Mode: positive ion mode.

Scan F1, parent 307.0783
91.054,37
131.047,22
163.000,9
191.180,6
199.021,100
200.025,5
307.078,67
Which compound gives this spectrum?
Mass differences fit C6H8O6 to 131.047. Ion C13H16NaO7+, likely [M+Na]+ of C13H16O7; structure open. Confidence 0.74. Elutes at 103 s.
Ranked candidates for C13H16O7 [M+Na]+: 0.50 P-cresol glucuronide, Cc1ccc(OC2OC(C(=O)O)C(O)C(O)C2O)cc1 | 0.05 6-(benzyloxy)-3,4,5-trihydroxyoxane-2-carboxylic acid, O=C(O)C1OC(OCc2ccccc2)C(O)C(O)C1O | 0.45 none of these

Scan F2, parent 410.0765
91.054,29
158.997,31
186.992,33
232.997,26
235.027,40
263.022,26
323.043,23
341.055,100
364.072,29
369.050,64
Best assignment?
Mass differences fit CH2O2 to 364.072. By mass alone: 91.054 C7H7+. Commonly read as 91.054 (benzyl or tropylium), though other structures fit. Elutes at 104 s.

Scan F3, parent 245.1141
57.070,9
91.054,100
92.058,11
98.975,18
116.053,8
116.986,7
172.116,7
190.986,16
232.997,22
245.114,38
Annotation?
Tentative composition C11H21N2S2+. A better scan would help confirm this. Confidence 0.82. Elutes at 106 s.
Ranked candidates for C11H20N2S2 [M+H]+: 0.14 CCCCN(CCCC)C(=S)SCC#N (in silico) | 0.86 none of these

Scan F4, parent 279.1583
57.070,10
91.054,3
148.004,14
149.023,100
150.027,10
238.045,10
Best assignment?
[M+H]+ of C16H22O4; a weak lead is Dibutyl phthalate, CCCCOC(=O)c1ccccc1C(=O)OCCCC or something close to it. Class: Benzene and substituted derivatives. A better scan would help confirm this. Confidence 0.60. Elutes at 106 s.
Ranked candidates for C16H22O4 [M+H]+: 0.60 Dibutyl phthalate, CCCCOC(=O)c1ccccc1C(=O)OCCCC | 0.05 Diisobutyl phthalate, CC(C)COC(=O)c1ccccc1C(=O)OCC(C)C | 0.35 none of these

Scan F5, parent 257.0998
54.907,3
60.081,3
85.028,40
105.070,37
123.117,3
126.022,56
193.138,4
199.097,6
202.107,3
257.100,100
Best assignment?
By mass alone: 123.117 C9H15+, 105.070 C8H9+, 85.028 C4H5O2+, 60.081 C3H10N+. Commonly read as 85.028 (the acylcarnitine marker), though other structures fit. Elutes at 109 s.

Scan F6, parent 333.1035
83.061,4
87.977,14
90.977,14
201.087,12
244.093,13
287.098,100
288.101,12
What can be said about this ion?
Mass differences fit CH2O2 to 287.098. Ranked ion formulas (unconfirmed): C11H17N4O8+ 0.27. Elutes at 116 s.

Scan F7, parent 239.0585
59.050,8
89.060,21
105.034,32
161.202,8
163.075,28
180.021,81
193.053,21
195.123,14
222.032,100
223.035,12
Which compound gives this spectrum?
Mass differences fit NH3 to 222.032, CH2O2 to 193.053. Tentative composition C11H12ClN2O2+. The call may need more than this one scan. Confidence 0.73. Elutes at 122 s.
Ranked candidates for C11H11ClN2O2 [M+H]+: 0.17 NC(Cc1c[nH]c2cc(Cl)ccc12)C(=O)O | 0.06 NC(Cc1c[nH]c2c(Cl)cccc12)C(=O)O | 0.04 2-amino-3-(4-chloro-1H-indol-3-yl)propanoic acid, NC(Cc1c[nH]c2cccc(Cl)c12)C(=O)O | 0.03 5-chloro-dl-tryptophan, NC(Cc1c[nH]c2ccc(Cl)cc12)C(=O)O | 0.70 none of these

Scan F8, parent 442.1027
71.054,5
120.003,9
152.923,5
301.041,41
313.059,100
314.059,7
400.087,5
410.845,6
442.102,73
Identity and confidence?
Ranked ion formulas (unconfirmed): C24H16N3O6+ 0.24. Elutes at 127 s.

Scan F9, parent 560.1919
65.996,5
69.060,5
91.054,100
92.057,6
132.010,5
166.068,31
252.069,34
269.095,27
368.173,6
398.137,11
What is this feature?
Mass differences fit C6H10O5 to 398.137. By mass alone: 91.054 C7H7+. Commonly read as 91.054 (benzyl or tropylium), though other structures fit. Elutes at 128 s.

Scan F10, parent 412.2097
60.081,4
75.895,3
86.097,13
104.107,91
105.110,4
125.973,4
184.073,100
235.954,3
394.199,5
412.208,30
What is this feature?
Tentatively the lipid LPC 9:1;O (C17H34NO8P, [M+H]+). Confidence 0.74. Elutes at 130 s.

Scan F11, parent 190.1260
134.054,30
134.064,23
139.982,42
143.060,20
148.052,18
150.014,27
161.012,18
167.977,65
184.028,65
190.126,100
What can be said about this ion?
Mass differences fit C4H8 to 134.064. Tentative composition C9H20NOS+. Much of the strong signal is not assigned to this ion. Elutes at 133 s.

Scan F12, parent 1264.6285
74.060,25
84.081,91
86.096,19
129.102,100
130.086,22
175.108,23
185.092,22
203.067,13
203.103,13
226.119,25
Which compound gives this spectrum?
By mass alone: 86.096 C5H12N+, 84.081 C5H10N+, 74.060 C3H8NO+. Commonly read as 86.096 (leucine or isoleucine immonium), 84.081 (lysine or pipecolate immonium), though other structures fit. Elutes at 138 s.

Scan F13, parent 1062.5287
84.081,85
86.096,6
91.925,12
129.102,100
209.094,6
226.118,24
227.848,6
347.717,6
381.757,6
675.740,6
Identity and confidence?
By mass alone: 86.096 C5H12N+, 84.081 C5H10N+. Commonly read as 84.081 (lysine or pipecolate immonium), though other structures fit. Elutes at 140 s.

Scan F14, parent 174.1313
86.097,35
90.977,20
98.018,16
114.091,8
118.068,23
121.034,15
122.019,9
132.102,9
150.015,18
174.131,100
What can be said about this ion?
Mass differences fit C4H8 to 118.068. Tentative composition C9H20NS+. The call may need more than this one scan. Elutes at 142 s.

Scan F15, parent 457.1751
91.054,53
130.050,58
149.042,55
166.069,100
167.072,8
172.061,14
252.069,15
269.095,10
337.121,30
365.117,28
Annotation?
Tentative composition C19H29N4O7S+. Another ion of the same compound would help confirm this. Confidence 0.84. Elutes at 154 s.

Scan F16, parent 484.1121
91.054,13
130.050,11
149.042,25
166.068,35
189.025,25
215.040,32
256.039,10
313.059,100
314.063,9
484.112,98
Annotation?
By mass alone: 130.050 C5H8NO3+, 91.054 C7H7+. Elutes at 155 s.

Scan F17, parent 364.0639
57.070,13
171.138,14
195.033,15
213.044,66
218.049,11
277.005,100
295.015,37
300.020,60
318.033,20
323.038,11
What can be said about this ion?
By mass alone: 57.070 C4H9+. Elutes at 156 s.

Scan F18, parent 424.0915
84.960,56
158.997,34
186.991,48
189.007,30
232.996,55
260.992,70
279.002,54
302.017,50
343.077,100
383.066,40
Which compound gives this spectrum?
Reads as calcium adduct ion (CaC14H25N2O8Cl+). Confidence 0.62. Elutes at 157 s.

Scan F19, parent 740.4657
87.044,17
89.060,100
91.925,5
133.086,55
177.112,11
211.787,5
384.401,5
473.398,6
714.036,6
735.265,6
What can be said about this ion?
[M+NH4]+ of C32H66O17, probably HO-PEG16-OH, OCCOCCOCCOCCOCCOCCOCCOCCOCCOCCOCCOCCOCCOCCOCCOCCO. Confidence 0.82. Elutes at 162 s.
Ranked candidates for C32H66O17 [M+NH4]+: 0.82 HO-PEG16-OH, OCCOCCOCCOCCOCCOCCOCCOCCOCCOCCOCCOCCOCCOCCOCCOCCO | 0.18 none of these

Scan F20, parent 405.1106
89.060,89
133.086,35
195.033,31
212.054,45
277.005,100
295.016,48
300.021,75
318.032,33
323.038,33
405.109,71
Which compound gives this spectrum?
Ion C17H22N2NaO6S+, likely [M+Na]+ of C17H22N2O6S; structure open. Class: Carboxylic acids and derivatives. Another ion of the same compound would help confirm this. Confidence 0.88. Elutes at 164 s.

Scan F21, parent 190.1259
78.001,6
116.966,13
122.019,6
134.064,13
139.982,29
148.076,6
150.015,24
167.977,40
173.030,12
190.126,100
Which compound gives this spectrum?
Mass differences fit C4H8 to 134.064. Tentative composition C9H20NOS+. The call may need more than this one scan. Much of the strong signal is not assigned to this ion. Elutes at 167 s.

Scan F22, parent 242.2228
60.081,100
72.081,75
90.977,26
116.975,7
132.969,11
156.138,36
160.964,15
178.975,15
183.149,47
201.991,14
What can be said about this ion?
Mass differences fit C3H9N to 183.149. By mass alone: 156.138 C9H18NO+, 72.081 C4H10N+, 60.081 C3H10N+. Ranked ion formulas (unconfirmed): C13H28N3O+ 0.41. Elutes at 169 s.

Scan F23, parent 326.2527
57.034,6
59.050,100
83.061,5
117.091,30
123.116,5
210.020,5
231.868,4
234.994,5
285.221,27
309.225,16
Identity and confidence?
By mass alone: 59.050 C3H7O+, 57.034 C3H5O+. Elutes at 170 s.

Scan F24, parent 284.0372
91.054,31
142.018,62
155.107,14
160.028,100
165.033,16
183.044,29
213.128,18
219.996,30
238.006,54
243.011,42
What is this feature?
No confident match or formula. Elutes at 173 s.

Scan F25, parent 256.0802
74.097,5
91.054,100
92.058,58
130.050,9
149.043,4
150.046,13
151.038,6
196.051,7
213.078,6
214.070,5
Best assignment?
By mass alone: 130.050 C5H8NO3+, 91.054 C7H7+. Commonly read as 91.054 (benzyl or tropylium), though other structures fit. Elutes at 174 s.

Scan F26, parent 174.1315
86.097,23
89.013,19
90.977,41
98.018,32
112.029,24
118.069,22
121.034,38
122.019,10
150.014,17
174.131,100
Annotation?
Mass differences fit C4H8 to 118.069. Tentative composition C9H20NS+. The call may need more than this one scan. Elutes at 178 s.

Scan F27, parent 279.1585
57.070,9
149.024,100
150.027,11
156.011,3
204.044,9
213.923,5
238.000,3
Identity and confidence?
[M+H]+ of C16H22O4; a weak lead is Dibutyl phthalate, CCCCOC(=O)c1ccccc1C(=O)OCCCC or something close to it. Class: Benzene and substituted derivatives. A better scan would help confirm this. Confidence 0.64. Elutes at 179 s.
Ranked candidates for C16H22O4 [M+H]+: 0.64 Dibutyl phthalate, CCCCOC(=O)c1ccccc1C(=O)OCCCC | 0.08 Diisobutyl phthalate, CC(C)COC(=O)c1ccccc1C(=O)OCC(C)C | 0.28 none of these

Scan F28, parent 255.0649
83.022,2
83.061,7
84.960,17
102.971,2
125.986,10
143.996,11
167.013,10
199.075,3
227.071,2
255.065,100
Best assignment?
Mass differences fit CO to 227.071. By mass alone: 83.061 C4H7N2+. Elutes at 186 s.

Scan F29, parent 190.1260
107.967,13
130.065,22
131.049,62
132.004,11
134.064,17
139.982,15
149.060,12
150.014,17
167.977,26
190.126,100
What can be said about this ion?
Mass differences fit C4H8 to 134.064. The ion is C9H20NOS+. A better scan would help confirm this. Much of the strong signal is not assigned to this ion. Elutes at 191 s.

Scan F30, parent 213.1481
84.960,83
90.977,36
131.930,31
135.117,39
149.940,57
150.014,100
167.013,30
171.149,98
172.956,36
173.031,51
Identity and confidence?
The ion is C12H21O3+. A better scan would help confirm this. Much of the strong signal is not assigned to this ion. Elutes at 193 s.

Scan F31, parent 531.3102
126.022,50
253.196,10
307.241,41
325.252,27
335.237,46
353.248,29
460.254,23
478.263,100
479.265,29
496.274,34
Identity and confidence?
Mass differences fit H2O + NH3 to 496.274. [M+NH4]+ of C26H43NO7S; best candidate, uncertain: CC(C=CC(=O)NCCS(=O)(=O)O)C1CCC2C3C(O)C(O)C4CC(O)CCC4(C)C3CCC12C. Class: Steroids and steroid derivatives. Confidence 0.58. Elutes at 196 s.
Ranked candidates for C26H43NO7S [M+NH4]+: 0.58 CC(C=CC(=O)NCCS(=O)(=O)O)C1CCC2C3C(O)C(O)C4CC(O)CCC4(C)C3CCC12C | 0.42 none of these

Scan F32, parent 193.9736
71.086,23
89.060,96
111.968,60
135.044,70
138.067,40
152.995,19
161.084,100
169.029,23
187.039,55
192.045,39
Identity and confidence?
No annotation. Elutes at 199 s.

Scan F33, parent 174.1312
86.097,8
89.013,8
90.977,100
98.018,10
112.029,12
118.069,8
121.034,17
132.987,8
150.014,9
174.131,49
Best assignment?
Tentative composition C9H20NS+. The call may need more than this one scan. Much of the strong signal is not assigned to this ion. Elutes at 200 s.

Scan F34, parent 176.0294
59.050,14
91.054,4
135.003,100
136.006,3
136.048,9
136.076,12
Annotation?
Ranked ion formulas (unconfirmed): C7H11ClNS+ 0.10. Elutes at 200 s.

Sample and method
Sample origin: Rattus norvegicus
MS platform: Q Exactive
Preparation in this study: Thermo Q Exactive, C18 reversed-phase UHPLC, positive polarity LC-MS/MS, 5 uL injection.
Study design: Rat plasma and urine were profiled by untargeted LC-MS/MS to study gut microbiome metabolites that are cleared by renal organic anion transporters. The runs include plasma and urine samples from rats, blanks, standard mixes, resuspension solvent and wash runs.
Method: C18 RP-UHPLC, Q Exactive, positive mode
Material: plasma
Tags: Urine, Plasma, metabolomics
Accession: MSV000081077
